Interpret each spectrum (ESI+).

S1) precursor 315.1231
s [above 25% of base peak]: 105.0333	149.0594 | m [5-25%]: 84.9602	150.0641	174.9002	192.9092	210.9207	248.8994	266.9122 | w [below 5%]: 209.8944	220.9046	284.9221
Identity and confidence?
Candidate ion formulas, none certain: C18H19O5+ (36% of fragment height). If right, neutral C18H18O5, [M+H]+. If C18H19O5+: fragments: 149.0594 C9H9O2+, 105.0333 C7H5O+. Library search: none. Observed at 810 s.

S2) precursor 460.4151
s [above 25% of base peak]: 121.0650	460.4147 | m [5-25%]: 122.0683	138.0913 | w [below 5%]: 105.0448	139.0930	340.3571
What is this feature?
Likely N-Docosanoyltyramine, CCCCCCCCCCCCCCCCCCCCCC(=O)NCCc1ccc(O)cc1 or a close isomer (C30H53NO2, [M+H]+). Observed at 617 s.
Possible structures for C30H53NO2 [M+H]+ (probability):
- 0.50 N-Docosanoyltyramine, CCCCCCCCCCCCCCCCCCCCCC(=O)NCCc1ccc(O)cc1
- 0.50 none of these
Peak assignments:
- m/z 460.4147 C30H54NO2+ precursor
- m/z 138.0913 C8H12NO+
- m/z 121.0650 C8H9O+

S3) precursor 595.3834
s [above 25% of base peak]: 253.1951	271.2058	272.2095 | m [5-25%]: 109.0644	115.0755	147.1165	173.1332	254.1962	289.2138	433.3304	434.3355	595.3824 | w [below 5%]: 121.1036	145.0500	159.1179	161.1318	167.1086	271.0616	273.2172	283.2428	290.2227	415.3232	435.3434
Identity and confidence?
Ion C33H55O9+, likely [M+H]+ of C33H54O9; structure open. Observed at 298 s.
Peak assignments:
- m/z 595.3824 C33H55O9+ precursor
- m/z 433.3304 C27H45O4+
- m/z 283.2428 C21H31+
- m/z 271.2058 C19H27O+
- m/z 253.1951 C19H25+
- m/z 173.1332 C13H17+
- m/z 147.1165 C11H15+
- m/z 145.0500 C6H9O4+
- m/z 115.0755 C6H11O2+
- m/z 109.0644 C7H9O+

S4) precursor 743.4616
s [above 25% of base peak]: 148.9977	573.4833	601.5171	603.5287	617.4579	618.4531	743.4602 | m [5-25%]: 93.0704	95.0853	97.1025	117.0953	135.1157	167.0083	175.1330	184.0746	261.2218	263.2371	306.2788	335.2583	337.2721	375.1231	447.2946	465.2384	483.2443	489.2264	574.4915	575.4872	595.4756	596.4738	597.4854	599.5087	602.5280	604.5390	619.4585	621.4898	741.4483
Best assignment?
Tentative composition C41H69NaO8P+. Observed at 594 s.
Peak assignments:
- m/z 743.4602 C41H69NaO8P+ precursor
- m/z 601.5171 C39H69O4+
- m/z 597.4854 C37H66NaO4+
- m/z 465.2384 C23H39NaO6P+
- m/z 337.2721 C19H38NaO3+
- m/z 335.2583 C21H35O3+
- m/z 263.2371 C18H31O+
- m/z 261.2218 C18H29O+
- m/z 175.1330 C9H19O3+
- m/z 167.0083 C2H9NaO5P+
- m/z 148.9977 C2H7NaO4P+
- m/z 95.0853 C7H11+
- m/z 93.0704 C7H9+

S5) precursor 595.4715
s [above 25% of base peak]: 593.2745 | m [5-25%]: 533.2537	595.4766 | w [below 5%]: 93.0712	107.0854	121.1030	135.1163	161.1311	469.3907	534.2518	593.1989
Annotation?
Tentative composition C39H63O4+. Much of the strong signal is not assigned to this ion. Observed at 534 s.

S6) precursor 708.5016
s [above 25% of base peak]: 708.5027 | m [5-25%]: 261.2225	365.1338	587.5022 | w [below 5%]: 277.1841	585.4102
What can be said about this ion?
Tentatively the lipid HexCer 32:2;O3 (C38H71NO9, [M+Na]+). This ion alone may not settle the call. Observed at 568 s.
Peak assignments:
- m/z 708.5027 C38H71NNaO9+ precursor
- m/z 587.5022 C36H68NaO4+
- m/z 261.2225 C18H29O+

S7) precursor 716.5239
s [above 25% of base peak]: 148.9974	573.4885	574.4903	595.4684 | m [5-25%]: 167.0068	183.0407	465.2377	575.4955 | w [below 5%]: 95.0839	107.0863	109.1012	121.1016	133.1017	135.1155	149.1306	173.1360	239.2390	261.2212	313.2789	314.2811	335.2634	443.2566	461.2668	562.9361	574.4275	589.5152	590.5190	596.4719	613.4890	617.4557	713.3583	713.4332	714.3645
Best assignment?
Tentative composition C39H75NO8P+. Observed at 732 s.
Possible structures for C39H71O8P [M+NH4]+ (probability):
- 0.30 CCC=CCC=CCC=CCCCCCCCC(=O)OC(COC(=O)CCCCCCCCCCCCCCC)COP(=O)(O)OCC
- 0.70 none of these
Peak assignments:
- m/z 595.4684 C32H68O7P+
- m/z 573.4885 C37H65O4+
- m/z 443.2566 C23H40O6P+
- m/z 261.2212 C18H29O+
- m/z 109.1012 C8H13+

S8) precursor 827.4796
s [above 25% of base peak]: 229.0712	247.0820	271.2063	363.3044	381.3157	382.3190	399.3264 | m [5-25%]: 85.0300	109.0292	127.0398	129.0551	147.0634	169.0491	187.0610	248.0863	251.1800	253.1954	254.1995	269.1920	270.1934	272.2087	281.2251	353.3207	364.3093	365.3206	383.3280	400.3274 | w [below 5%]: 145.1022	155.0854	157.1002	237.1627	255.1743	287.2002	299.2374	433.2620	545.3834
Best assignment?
Ion C43H71O15+, likely [M+H]+ of C43H70O15; structure open. Class: Steroids and steroid derivatives. Observed at 318 s.
Peak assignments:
- m/z 545.3834 C33H53O6+
- m/z 399.3264 C27H43O2+
- m/z 381.3157 C27H41O+
- m/z 365.3206 C27H41+
- m/z 363.3044 C27H39+
- m/z 353.3207 C26H41+
- m/z 299.2374 C21H31O+
- m/z 287.2002 C19H27O2+
- m/z 271.2063 C19H27O+
- m/z 255.1743 C18H23O+
- m/z 253.1954 C19H25+
- m/z 251.1800 C19H23+
- m/z 247.0820 C10H15O7+
- m/z 229.0712 C10H13O6+
- m/z 187.0610 C8H11O5+
- m/z 169.0491 C8H9O4+
- m/z 155.0854 C12H11+
- m/z 145.1022 C11H13+
- m/z 129.0551 C6H9O3+
- m/z 127.0398 C6H7O3+
- m/z 109.0292 C6H5O2+

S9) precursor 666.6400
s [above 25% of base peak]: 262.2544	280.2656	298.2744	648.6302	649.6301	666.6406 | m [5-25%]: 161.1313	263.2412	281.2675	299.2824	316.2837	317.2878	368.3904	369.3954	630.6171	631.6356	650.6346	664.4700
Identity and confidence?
Tentatively the lipid Cer 42:1;O3 (C42H83NO4, [M+H]+). Observed at 691 s.
Peak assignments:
- m/z 666.6406 C42H84NO4+ precursor
- m/z 648.6302 C42H82NO3+ (H2O lost)
- m/z 630.6171 C42H80NO2+ (2 H2O lost)
- m/z 368.3904 C24H50NO+
- m/z 316.2837 C18H38NO3+
- m/z 298.2744 C18H36NO2+

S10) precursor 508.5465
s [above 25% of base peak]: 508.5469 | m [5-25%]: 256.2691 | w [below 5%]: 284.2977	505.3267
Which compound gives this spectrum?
The ion is C34H70NO+. This scan alone may not settle the call. Observed at 720 s.

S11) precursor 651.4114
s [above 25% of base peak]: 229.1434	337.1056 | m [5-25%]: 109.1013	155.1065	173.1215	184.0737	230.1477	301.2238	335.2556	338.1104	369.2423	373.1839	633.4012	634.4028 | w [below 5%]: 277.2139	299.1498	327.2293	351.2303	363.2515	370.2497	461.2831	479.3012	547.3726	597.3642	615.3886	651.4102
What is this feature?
Mass differences fit H2O to 633.4012. Small ions: 109.1013 C8H13+. No formula scored well. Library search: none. Observed at 478 s.

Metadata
Source given for the study: food metagenome
Mass spectrometer: maXis
Preparation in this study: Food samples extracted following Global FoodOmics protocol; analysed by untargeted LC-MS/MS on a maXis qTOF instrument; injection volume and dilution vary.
Method: dilution 1x
Material: nasturtium
Title: GFOP - subsets - Qemistree
